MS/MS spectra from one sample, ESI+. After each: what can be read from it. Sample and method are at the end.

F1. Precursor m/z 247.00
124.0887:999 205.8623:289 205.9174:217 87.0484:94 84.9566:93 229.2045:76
Reads as inorganic or metal-containing ion. A better scan would help confirm this. It comes off at 18.1 min.

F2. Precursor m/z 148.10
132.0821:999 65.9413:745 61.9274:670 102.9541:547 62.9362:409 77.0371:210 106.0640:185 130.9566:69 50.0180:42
Reads as inorganic or metal-containing ion. It comes off at 18.1 min.

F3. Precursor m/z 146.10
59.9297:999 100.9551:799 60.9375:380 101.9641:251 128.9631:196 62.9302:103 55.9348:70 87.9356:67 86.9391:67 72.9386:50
Reads as inorganic or metal-containing ion. It comes off at 18.1 min.

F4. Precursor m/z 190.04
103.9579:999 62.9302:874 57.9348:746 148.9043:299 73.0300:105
Reads as inorganic or metal-containing ion. A better scan would help confirm this. It comes off at 18.1 min.

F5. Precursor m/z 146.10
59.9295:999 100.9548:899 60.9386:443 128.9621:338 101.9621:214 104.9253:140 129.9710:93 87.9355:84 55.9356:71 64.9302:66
Reads as inorganic or metal-containing ion. It comes off at 18.1 min.

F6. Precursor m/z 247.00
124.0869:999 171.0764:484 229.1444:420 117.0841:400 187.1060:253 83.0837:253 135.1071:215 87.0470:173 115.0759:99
Reads as inorganic or metal-containing ion. A better scan would help confirm this. It comes off at 18.1 min.

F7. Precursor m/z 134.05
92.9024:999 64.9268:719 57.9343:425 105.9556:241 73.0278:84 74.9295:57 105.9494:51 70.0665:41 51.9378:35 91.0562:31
Reads as inorganic or metal-containing ion. It comes off at 18.1 min.

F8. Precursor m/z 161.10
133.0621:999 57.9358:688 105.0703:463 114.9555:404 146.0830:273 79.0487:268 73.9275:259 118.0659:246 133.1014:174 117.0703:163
Unassigned. It comes off at 18.1 min.

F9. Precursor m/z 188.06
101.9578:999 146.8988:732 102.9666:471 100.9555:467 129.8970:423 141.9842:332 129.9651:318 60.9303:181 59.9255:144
Reads as inorganic or metal-containing ion. It comes off at 18.1 min.

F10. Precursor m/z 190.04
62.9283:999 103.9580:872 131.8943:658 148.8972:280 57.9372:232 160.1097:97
Reads as inorganic or metal-containing ion. It comes off at 18.1 min.

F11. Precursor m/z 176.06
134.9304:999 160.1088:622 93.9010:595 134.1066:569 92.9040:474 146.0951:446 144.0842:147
Reads as inorganic or metal-containing ion. A better scan would help confirm this. It comes off at 18.1 min.

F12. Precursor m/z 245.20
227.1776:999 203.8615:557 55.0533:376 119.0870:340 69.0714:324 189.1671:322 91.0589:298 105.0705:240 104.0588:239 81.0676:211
Reads as inorganic or metal-containing ion. A better scan would help confirm this. It comes off at 18.1 min.

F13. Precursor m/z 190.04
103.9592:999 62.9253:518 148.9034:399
Reads as inorganic or metal-containing ion. A better scan would help confirm this. It comes off at 18.1 min.

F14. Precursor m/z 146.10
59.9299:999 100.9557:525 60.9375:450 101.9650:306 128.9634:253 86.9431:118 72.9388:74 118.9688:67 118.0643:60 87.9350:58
Reads as inorganic or metal-containing ion. It comes off at 18.0 min.

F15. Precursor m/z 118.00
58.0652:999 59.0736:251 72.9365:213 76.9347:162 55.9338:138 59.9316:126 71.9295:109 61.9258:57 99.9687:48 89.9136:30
Reads as inorganic or metal-containing ion. A better scan would help confirm this. It comes off at 18.1 min.

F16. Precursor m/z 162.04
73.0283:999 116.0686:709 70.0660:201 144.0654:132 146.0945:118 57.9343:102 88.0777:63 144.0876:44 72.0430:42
Unknown. It comes off at 18.1 min.

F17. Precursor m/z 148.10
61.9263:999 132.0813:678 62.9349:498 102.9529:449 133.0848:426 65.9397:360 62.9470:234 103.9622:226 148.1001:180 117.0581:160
Reads as inorganic or metal-containing ion. It comes off at 18.1 min.

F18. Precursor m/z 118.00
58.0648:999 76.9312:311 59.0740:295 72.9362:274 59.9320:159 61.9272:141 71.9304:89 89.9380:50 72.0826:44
Reads as inorganic or metal-containing ion. A better scan would help confirm this. It comes off at 18.0 min.

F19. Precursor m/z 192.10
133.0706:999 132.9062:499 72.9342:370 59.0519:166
Reads as inorganic or metal-containing ion. A better scan would help confirm this. It comes off at 18.1 min.

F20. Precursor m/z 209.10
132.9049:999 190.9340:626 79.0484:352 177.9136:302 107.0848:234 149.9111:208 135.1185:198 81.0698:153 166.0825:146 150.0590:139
Reads as inorganic or metal-containing ion. It comes off at 18.1 min.

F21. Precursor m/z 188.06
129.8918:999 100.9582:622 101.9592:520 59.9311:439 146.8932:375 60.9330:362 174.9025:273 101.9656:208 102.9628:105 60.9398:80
Reads as inorganic or metal-containing ion. It comes off at 18.1 min.

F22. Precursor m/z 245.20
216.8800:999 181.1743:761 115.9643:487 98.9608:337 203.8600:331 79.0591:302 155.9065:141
Reads as inorganic or metal-containing ion. A better scan would help confirm this. The spectrum may be mixed. It comes off at 18.1 min.

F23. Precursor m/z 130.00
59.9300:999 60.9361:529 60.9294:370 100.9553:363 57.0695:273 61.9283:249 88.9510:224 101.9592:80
Reads as inorganic or metal-containing ion. It comes off at 18.1 min.

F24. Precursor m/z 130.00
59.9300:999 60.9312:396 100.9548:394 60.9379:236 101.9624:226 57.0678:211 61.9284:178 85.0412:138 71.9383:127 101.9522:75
Reads as inorganic or metal-containing ion. It comes off at 18.0 min.

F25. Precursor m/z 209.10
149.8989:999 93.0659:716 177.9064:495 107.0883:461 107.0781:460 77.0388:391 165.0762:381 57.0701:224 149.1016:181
Reads as inorganic or metal-containing ion. A better scan would help confirm this. It comes off at 18.1 min.

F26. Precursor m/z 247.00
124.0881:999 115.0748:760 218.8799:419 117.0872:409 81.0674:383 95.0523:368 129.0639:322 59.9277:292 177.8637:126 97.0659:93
Reads as inorganic or metal-containing ion. A better scan would help confirm this. It comes off at 18.1 min.

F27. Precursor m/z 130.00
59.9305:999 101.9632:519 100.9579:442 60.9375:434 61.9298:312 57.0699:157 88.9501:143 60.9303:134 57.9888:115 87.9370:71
Reads as inorganic or metal-containing ion. It comes off at 18.1 min.

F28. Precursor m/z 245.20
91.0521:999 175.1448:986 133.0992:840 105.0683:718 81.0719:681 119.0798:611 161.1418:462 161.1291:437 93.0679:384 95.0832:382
Reads as inorganic or metal-containing ion. A better scan would help confirm this. It comes off at 18.1 min.

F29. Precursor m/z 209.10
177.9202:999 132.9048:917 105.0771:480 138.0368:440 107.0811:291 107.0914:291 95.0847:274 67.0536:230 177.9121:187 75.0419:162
Reads as inorganic or metal-containing ion. A better scan would help confirm this. It comes off at 18.1 min.

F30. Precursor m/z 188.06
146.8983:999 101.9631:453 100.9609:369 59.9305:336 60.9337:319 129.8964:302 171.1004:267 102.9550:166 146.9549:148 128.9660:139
Reads as inorganic or metal-containing ion. It comes off at 18.1 min.

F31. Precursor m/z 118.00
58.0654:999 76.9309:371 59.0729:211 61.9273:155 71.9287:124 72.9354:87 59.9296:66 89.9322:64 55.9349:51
Reads as inorganic or metal-containing ion. A better scan would help confirm this. It comes off at 18.1 min.

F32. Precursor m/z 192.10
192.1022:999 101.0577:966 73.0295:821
Reads as inorganic or metal-containing ion. A better scan would help confirm this. It comes off at 18.0 min.

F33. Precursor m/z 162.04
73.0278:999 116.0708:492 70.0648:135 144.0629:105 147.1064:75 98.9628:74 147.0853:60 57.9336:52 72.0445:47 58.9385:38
Not annotated. It comes off at 18.1 min.

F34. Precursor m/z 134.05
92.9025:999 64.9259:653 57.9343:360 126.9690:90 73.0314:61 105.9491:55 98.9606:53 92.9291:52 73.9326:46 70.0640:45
Reads as inorganic or metal-containing ion. It comes off at 18.1 min.

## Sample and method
Organism or sample type: Mus musculus
Instrument: ABI Sciex 5600 TripleTOF
Treatment: PCB126
Material: serum
Genotype: wild type
This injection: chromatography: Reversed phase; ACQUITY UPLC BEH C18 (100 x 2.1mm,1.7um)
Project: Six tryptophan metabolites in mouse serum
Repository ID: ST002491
